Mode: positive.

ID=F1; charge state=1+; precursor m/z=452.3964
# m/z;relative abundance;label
133.0864;100.0;
239.1498;29.5;C10H23O6+
280.3002;26.6;
177.1128;15.3;
151.0974;7.1;C6H15O4+
375.0017;6.3;
343.9318;6.2;
220.8188;6.0;
329.0098;6.0;
402.1863;5.9;
324.0252;5.9;
270.2997;5.8;
201.2209;5.4;
222.0804;5.2;
Annotation: [M+NH4]+ of C24H50O6; a weak lead is CCCCCCCCCCCCCCOCCOCCOCCOCCOCCO or something close to it. Class: Organooxygen compounds. RT 558 s.
Structure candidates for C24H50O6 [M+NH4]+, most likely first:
  CCCCCCCCCCCCCCOCCOCCOCCOCCOCCO (67%)
  other (33%)

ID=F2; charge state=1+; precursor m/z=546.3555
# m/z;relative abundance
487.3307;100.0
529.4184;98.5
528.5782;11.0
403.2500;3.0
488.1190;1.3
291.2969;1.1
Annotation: Ion formula C26H54NNaO7P+; adduct and structure open. This scan alone may not settle the call. Much of the strong signal is not assigned to this ion. RT 560 s.

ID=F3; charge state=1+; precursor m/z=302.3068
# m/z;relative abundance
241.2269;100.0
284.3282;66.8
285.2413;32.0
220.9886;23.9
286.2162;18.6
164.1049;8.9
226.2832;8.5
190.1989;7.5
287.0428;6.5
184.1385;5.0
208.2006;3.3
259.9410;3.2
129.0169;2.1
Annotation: Ion formula C18H40NO2+; adduct and structure open. Much of the strong signal is not assigned to this ion. RT 561 s.

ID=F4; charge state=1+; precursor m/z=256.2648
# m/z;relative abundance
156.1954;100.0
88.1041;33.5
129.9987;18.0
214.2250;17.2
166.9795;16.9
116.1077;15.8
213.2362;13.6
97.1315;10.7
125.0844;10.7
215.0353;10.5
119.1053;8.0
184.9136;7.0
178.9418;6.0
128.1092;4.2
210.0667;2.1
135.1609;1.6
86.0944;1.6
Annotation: Ion formula probably C16H34NO+. This scan alone may not settle the call. Much of the strong signal is not assigned to this ion. RT 565 s.

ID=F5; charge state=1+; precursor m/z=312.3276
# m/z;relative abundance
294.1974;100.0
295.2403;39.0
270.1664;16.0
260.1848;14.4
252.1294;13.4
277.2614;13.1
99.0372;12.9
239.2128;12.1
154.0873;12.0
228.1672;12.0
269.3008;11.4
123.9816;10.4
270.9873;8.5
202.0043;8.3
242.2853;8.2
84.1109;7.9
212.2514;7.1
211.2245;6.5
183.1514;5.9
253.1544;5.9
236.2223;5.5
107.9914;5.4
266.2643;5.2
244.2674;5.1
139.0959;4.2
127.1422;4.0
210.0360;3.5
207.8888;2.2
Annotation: Ion formula probably C20H42NO+. This scan alone may not settle the call. Much of the strong signal is not assigned to this ion. RT 566 s.

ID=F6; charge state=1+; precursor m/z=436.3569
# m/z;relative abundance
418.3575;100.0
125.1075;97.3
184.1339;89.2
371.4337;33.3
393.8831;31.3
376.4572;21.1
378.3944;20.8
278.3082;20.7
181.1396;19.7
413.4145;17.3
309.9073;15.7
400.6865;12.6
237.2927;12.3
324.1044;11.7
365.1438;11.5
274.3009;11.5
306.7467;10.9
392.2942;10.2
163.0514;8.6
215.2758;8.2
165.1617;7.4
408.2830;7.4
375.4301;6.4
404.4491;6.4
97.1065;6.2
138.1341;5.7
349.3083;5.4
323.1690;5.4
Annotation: Ion formula probably C23H51NO4P+. This scan alone may not settle the call. Much of the strong signal is not assigned to this ion. RT 569 s.

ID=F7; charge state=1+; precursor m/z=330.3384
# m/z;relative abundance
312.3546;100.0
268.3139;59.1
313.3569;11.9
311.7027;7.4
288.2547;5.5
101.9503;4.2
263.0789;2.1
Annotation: Ion formula probably C20H44NO2+. This scan alone may not settle the call. Much of the strong signal is not assigned to this ion. RT 572 s.

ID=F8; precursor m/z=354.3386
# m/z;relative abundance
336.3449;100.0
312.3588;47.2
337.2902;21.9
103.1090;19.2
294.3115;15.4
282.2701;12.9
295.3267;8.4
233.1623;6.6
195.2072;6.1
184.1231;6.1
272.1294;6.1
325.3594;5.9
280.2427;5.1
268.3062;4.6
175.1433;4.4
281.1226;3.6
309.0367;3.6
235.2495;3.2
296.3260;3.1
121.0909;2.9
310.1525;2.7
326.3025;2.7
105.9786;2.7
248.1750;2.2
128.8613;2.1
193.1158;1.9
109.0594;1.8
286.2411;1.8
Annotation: Ion formula probably C22H44NO2+. This scan alone may not settle the call. Much of the strong signal is not assigned to this ion. RT 573 s.

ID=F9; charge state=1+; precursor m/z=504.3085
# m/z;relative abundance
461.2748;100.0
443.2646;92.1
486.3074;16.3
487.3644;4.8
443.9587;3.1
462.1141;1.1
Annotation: Ion formula probably C23H48NNaO7P+. This scan alone may not settle the call. Much of the strong signal is not assigned to this ion. RT 574 s.

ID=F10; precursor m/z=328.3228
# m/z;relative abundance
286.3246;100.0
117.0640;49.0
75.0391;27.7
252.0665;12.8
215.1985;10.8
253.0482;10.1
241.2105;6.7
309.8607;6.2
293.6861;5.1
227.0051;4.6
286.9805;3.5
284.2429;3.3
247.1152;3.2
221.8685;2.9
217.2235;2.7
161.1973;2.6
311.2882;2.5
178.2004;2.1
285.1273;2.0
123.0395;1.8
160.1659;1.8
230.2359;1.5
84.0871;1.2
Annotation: Ion formula probably C20H42NO2+. RT 576 s.

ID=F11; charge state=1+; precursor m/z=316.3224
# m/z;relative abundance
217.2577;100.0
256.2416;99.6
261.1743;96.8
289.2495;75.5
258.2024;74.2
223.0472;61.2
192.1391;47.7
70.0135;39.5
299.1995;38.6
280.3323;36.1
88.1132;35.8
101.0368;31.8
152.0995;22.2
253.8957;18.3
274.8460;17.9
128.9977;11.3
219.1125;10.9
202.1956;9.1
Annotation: Ion formula probably C19H42NO2+. Much of the strong signal is not assigned to this ion. RT 581 s.

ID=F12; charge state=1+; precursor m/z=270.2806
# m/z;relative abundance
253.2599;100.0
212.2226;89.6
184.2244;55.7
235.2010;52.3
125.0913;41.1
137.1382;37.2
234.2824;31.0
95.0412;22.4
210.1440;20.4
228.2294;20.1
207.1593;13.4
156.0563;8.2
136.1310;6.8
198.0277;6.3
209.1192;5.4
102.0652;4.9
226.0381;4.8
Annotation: Ion formula probably C17H36NO+. This scan alone may not settle the call. Much of the strong signal is not assigned to this ion. RT 588 s.

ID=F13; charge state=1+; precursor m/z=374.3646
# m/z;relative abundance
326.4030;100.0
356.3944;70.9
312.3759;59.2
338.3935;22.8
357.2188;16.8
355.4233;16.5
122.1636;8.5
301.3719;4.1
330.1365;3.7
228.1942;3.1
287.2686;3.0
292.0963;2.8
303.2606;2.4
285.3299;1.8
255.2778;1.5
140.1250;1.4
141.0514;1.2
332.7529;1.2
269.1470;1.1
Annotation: Ion formula probably C22H48NO3+. This ion alone may not settle the call. Much of the strong signal is not assigned to this ion. RT 589 s.

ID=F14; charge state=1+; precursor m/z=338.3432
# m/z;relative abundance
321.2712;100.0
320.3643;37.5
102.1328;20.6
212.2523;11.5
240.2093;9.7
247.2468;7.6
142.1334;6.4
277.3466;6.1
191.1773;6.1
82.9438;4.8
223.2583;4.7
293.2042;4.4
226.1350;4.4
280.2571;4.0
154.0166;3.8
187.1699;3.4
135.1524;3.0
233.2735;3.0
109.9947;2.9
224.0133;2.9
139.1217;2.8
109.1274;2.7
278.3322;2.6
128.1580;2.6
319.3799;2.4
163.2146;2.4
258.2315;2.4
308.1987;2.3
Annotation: Ion formula probably C22H44NO+. This scan alone may not settle the call. Much of the strong signal is not assigned to this ion. RT 590 s.

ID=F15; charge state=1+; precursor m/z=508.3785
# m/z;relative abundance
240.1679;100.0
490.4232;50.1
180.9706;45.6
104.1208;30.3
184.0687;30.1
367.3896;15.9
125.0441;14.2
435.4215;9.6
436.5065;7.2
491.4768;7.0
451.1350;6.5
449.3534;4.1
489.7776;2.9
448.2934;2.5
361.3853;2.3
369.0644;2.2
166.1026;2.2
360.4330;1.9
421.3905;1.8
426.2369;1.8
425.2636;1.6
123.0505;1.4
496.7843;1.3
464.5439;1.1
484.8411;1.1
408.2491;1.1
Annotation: Ion formula probably C26H55NO6P+. Much of the strong signal is not assigned to this ion. RT 593 s.

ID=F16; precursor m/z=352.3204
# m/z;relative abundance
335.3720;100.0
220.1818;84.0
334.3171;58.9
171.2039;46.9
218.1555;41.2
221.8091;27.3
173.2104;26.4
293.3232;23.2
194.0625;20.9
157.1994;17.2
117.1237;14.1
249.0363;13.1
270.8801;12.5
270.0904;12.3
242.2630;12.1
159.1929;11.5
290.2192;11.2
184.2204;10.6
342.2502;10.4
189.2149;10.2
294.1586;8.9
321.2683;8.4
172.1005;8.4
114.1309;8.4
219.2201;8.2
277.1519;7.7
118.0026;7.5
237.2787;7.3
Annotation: Ion formula probably C20H43NNaO2+. This ion alone may not settle the call. Much of the strong signal is not assigned to this ion. RT 598 s.

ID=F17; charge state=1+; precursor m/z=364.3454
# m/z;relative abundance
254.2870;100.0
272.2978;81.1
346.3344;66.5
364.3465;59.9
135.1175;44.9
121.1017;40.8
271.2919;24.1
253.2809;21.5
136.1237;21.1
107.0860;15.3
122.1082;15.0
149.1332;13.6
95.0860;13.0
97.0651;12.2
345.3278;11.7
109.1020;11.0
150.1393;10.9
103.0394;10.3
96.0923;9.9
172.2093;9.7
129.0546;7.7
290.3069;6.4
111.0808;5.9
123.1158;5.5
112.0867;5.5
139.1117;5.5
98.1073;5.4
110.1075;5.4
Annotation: Neutral losses: H2O to 346.3344. Small ions: 149.1332 C11H17+, 135.1175 C10H15+, 121.1017 C9H13+, 111.0808 C7H11O+, 109.1020 C8H13+, 107.0860 C8H11+, 103.0394 C4H7O3+, 97.0651 C6H9O+, 95.0860 C7H11+. RT 600 s.

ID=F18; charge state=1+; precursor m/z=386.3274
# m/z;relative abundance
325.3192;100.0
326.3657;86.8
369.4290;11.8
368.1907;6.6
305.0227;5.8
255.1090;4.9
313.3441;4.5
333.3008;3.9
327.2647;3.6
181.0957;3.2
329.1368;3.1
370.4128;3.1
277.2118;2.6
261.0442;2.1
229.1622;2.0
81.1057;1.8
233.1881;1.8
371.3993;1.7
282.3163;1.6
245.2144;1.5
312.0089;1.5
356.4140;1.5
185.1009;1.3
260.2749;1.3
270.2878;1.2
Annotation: Ion formula probably C22H44NO4+. RT 601 s.

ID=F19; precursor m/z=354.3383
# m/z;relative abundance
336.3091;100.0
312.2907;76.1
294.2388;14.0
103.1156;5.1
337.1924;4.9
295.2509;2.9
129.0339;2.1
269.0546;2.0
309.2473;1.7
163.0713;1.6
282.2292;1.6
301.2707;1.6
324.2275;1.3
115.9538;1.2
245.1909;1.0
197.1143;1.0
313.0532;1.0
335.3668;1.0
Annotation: Ion formula probably C22H44NO2+. This scan alone may not settle the call. Much of the strong signal is not assigned to this ion. RT 602 s.

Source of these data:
Species: Homo sapiens
MS platform: LTQ Orbitrap Velos
Preparation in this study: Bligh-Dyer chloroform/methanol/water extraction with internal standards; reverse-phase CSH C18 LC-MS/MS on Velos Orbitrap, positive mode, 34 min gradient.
Strain: HEK293T
Time: 48 h
Material: cells
Treatment: viral protein NSP11 plasmid
Title: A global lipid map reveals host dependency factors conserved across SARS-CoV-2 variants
